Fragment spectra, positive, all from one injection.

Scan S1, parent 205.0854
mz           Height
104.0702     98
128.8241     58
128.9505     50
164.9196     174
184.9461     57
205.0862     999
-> Best ion formula, uncertain: C12H13O3+. A better scan would help confirm this. Retention 832 s.

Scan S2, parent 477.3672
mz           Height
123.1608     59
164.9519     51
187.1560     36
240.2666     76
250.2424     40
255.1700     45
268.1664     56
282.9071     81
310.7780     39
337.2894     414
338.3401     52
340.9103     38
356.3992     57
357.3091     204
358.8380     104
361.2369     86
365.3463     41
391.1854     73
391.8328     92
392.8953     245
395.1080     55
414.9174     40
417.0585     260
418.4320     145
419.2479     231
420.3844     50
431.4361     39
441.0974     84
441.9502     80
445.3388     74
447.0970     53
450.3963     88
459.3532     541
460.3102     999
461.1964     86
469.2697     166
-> Best ion formula, uncertain: C28H49N2O4+. A better scan would help confirm this. Retention 867 s.

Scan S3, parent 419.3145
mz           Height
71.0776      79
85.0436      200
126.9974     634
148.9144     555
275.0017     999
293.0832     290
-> Ion formula C26H43O4+; adduct and structure open. A better scan would help confirm this. Much of the strong signal is not assigned to this ion. Retention 885 s.

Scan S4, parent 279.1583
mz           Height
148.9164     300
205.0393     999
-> Ion formula C16H23O4+; adduct and structure open. A better scan would help confirm this. Much of the strong signal is not assigned to this ion. Retention 851 s.

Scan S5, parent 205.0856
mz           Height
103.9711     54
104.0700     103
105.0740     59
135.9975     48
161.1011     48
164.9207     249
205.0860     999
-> Best ion formula, uncertain: C12H13O3+. A better scan would help confirm this. Retention 862 s.

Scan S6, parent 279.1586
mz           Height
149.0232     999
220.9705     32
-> Ion C16H23O4+, likely [M+H]+ of C16H22O4; structure open. Class: Benzene and substituted derivatives. Estimated probability 0.89. Retention 879 s.
Ranked candidates for C16H22O4 [M+H]+: Diisobutyl phthalate, CC(C)COC(=O)c1ccccc1C(=O)OCC(C)C 0.19; Octyl hydrogen phthalate, CCCCCCCCOC(=O)c1ccccc1C(=O)O 0.07; Dibutyl phthalate, CCCCOC(=O)c1ccccc1C(=O)OCCCC 0.06; 2-Methyl butyl propyl phthalate, CCCOC(=O)c1ccccc1C(=O)OCC(C)CC 0.03; not listed 0.65

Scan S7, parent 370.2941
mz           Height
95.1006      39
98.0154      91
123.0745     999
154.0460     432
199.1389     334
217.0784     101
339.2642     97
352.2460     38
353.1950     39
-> Best ion formula, uncertain: C21H40NO4+. A better scan would help confirm this. Much of the strong signal is not assigned to this ion. Retention 841 s.

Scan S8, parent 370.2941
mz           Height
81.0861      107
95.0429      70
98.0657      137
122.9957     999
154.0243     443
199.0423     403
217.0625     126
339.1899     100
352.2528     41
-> Best ion formula, uncertain: C21H40NO4+. Retention 866 s.

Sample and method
Mass spectrometer: LTQ Velos ETD
Run type: blank
Method: LC-MS/MS lipidomics, positive mode
Project: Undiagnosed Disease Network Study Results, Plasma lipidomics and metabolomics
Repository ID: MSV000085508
